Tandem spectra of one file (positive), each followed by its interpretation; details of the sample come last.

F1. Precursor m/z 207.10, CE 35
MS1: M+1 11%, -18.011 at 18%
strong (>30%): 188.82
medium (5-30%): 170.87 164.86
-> Ion formula probably C12H15O3+. This spectrum alone may not be enough to confirm it. Observed at 7.0 min.

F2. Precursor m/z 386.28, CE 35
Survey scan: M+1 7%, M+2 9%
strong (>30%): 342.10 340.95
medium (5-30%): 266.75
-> Likely multiply charged ion. This ion alone may not settle the call. Estimated probability 0.90. Observed at 67.7 min.

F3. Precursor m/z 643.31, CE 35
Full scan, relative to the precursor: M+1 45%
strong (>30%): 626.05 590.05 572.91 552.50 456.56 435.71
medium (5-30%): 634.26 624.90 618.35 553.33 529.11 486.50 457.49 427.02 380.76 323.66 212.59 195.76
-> Likely multiply charged ion. This ion alone may not settle the call. Estimated probability 0.90. Observed at 20.3 min.

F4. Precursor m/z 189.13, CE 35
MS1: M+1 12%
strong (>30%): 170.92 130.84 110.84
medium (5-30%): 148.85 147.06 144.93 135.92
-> Ion formula probably C13H17O+. This spectrum alone may not be enough to confirm it. Observed at 15.2 min.

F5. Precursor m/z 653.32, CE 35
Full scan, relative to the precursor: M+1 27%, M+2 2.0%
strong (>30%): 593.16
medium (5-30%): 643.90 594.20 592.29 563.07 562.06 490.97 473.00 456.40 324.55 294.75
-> Likely multiply charged ion. This ion alone may not settle the call. Estimated probability 0.90. Observed at 20.6 min.

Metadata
Study organism: Solanum lycopersicum
MS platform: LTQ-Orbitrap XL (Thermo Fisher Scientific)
Sample: cultivar: Micro-Tom; organism: Solanum lycopersicum; tissue: fruit; ecotype: Micro-Tom; dev stage: stage 4 fruit
Study: Comparison of tomato fruit metabolites among fruit maturation
Repository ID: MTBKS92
